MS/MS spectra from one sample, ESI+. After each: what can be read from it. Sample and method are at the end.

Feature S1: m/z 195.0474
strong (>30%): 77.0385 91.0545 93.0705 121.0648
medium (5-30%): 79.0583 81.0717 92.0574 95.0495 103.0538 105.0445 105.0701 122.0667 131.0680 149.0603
Ion formula probably C10H11O2S+. RT 1.1 min.
Peaks: 77.0385 C6H5+; 81.0717 C6H9+; 91.0545 C7H7+; 93.0705 C7H9+; 95.0495 C6H7O+ loss of C4H4OS; 103.0538 C8H7+ loss of C2H4O2S; 105.0701 C8H9+ loss of C2H2O2S; 121.0648 C8H9O+ loss of C2H2OS; 149.0603 C9H9O2+ loss of CH2S

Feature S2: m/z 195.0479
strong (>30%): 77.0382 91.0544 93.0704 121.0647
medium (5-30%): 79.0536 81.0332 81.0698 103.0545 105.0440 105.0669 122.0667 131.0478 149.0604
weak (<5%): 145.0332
Ion formula probably C10H11O2S+. RT 1.2 min.
Peaks: 77.0382 C6H5+; 79.0536 C6H7+; 81.0332 C5H5O+; 81.0698 C6H9+; 91.0544 C7H7+; 93.0704 C7H9+; 103.0545 C8H7+ loss of C2H4O2S; 121.0647 C8H9O+ loss of C2H2OS; 131.0478 C9H7O+ loss of CH4OS; 145.0332 C6H9O2S+ loss of C4H2; 149.0604 C9H9O2+ loss of CH2S

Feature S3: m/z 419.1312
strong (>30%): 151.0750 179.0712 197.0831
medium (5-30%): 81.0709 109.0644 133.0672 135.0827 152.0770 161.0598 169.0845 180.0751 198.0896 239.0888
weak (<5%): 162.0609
Ion formula probably C21H23O9+. RT 4.3 min.
Peaks: 81.0709 C6H9+; 109.0644 C7H9O+; 151.0750 C9H11O2+; 161.0598 C10H9O2+; 169.0845 C9H13O3+; 179.0712 C10H11O3+; 239.0888 C12H15O5+

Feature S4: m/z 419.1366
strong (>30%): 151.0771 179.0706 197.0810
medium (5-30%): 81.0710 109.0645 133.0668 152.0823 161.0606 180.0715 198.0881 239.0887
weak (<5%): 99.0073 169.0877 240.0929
Ion formula probably C21H23O9+. RT 4.4 min.
Peaks: 81.0710 C6H9+; 109.0645 C7H9O+; 151.0771 C9H11O2+; 161.0606 C10H9O2+; 179.0706 C10H11O3+; 197.0810 C10H13O4+; 239.0887 C12H15O5+

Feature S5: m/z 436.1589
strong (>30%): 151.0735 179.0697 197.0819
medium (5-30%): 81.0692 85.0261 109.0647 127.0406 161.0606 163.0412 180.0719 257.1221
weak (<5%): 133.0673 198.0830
Ion formula probably C21H26NO9+. Another ion of the same compound would help confirm this. RT 4.4 min.
Peaks: 81.0692 C6H9+; 109.0647 C7H9O+; 127.0406 C6H7O3+; 151.0735 C9H11O2+; 161.0606 C10H9O2+; 179.0697 C10H11O3+; 197.0819 C10H13O4+

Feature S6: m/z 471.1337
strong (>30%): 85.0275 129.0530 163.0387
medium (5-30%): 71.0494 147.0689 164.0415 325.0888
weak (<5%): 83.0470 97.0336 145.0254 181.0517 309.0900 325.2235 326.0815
Likely metal adduct ion. RT 5.6 min.

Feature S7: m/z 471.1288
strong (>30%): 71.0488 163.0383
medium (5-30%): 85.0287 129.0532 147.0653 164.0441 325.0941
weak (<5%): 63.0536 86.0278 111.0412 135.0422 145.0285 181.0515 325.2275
Likely metal adduct ion. RT 5.6 min.

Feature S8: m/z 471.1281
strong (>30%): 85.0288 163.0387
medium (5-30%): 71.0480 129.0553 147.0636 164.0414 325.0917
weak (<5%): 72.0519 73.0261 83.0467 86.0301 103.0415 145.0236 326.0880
Likely metal adduct ion. RT 5.6 min.

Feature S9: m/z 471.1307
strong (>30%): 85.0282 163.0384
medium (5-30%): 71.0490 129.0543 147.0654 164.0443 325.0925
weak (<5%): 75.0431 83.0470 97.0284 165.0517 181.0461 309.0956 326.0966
Likely metal adduct ion. RT 5.9 min.

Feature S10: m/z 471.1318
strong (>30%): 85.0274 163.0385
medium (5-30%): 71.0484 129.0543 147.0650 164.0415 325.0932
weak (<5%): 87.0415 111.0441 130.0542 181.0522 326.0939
Likely metal adduct ion. RT 5.9 min.

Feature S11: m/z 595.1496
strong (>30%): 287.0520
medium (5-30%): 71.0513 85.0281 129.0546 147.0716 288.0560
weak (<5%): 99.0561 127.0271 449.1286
[M+H]+ of C30H26O13; a weak lead is Tiliroside, O=C(C=Cc1ccc(O)cc1)OCC1OC(Oc2c(-c3ccc(O)cc3)oc3cc(O)cc(O)c3c2=O)C(O)C(O)C1O or something close to it. RT 6.0 min.
Possible structures for C30H26O13 [M+H]+ (probability): 0.38 Tiliroside, O=C(C=Cc1ccc(O)cc1)OCC1OC(Oc2c(-c3ccc(O)cc3)oc3cc(O)cc(O)c3c2=O)C(O)C(O)C1O; 0.62 other
Peaks: 85.0281 C4H5O2+; 129.0546 C6H9O3+

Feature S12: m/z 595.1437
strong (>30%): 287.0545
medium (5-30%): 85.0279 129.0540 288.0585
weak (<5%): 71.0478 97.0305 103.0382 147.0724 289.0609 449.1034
[M+H]+ of C30H26O13; a weak lead is Tiliroside, O=C(C=Cc1ccc(O)cc1)OCC1OC(Oc2c(-c3ccc(O)cc3)oc3cc(O)cc(O)c3c2=O)C(O)C(O)C1O or something close to it. RT 6.0 min.
Possible structures for C30H26O13 [M+H]+ (probability): 0.38 Tiliroside, O=C(C=Cc1ccc(O)cc1)OCC1OC(Oc2c(-c3ccc(O)cc3)oc3cc(O)cc(O)c3c2=O)C(O)C(O)C1O; 0.62 other
Peaks: 85.0279 C4H5O2+; 129.0540 C6H9O3+; 287.0545 C15H11O6+

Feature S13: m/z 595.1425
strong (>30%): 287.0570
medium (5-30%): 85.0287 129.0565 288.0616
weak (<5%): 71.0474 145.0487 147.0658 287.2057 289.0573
[M+H]+ of C30H26O13; a weak lead is Tiliroside, O=C(C=Cc1ccc(O)cc1)OCC1OC(Oc2c(-c3ccc(O)cc3)oc3cc(O)cc(O)c3c2=O)C(O)C(O)C1O or something close to it. RT 6.0 min.
Possible structures for C30H26O13 [M+H]+ (probability): 0.38 Tiliroside, O=C(C=Cc1ccc(O)cc1)OCC1OC(Oc2c(-c3ccc(O)cc3)oc3cc(O)cc(O)c3c2=O)C(O)C(O)C1O; 0.62 other
Peaks: 71.0474 C4H7O+; 85.0287 C4H5O2+; 287.0570 C15H11O6+

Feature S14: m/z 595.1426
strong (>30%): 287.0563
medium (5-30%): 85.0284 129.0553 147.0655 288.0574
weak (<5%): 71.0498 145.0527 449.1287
[M+H]+ of C30H26O13; a weak lead is Tiliroside, O=C(C=Cc1ccc(O)cc1)OCC1OC(Oc2c(-c3ccc(O)cc3)oc3cc(O)cc(O)c3c2=O)C(O)C(O)C1O or something close to it. Likely class: Flavonoids. RT 6.0 min.
Possible structures for C30H26O13 [M+H]+ (probability): 0.38 Tiliroside, O=C(C=Cc1ccc(O)cc1)OCC1OC(Oc2c(-c3ccc(O)cc3)oc3cc(O)cc(O)c3c2=O)C(O)C(O)C1O; 0.62 other
Peaks: 71.0498 C4H7O+; 85.0284 C4H5O2+; 129.0553 C6H9O3+; 147.0655 C6H11O4+; 287.0563 C15H11O6+

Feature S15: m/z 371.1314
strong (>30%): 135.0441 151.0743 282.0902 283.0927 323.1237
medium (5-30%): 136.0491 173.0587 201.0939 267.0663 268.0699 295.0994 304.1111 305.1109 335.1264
Probably not a sample metabolite as such: calcium adduct ion, CaC18H23N2O4+. RT 13.0 min.

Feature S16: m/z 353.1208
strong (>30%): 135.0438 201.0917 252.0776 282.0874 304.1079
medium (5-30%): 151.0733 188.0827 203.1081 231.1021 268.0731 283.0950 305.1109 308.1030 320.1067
Probably not a sample metabolite as such: calcium adduct ion, CaC18H21N2O3+. RT 13.0 min.

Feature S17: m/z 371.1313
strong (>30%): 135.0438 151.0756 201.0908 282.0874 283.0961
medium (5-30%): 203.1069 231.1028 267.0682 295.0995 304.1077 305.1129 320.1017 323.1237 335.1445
Probably not a sample metabolite as such: calcium adduct ion, CaC18H23N2O4+. RT 13.0 min.

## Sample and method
Species: Eremophila goodwinii
Mass spectrometer: micrOTOF-Q II
Study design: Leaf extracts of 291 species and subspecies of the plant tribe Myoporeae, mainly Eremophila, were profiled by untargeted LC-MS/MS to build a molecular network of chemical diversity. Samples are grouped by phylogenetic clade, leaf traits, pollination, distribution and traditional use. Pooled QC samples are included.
Run details: phylogenetic clade: h12; setting: eremean; material: leaf extract
Data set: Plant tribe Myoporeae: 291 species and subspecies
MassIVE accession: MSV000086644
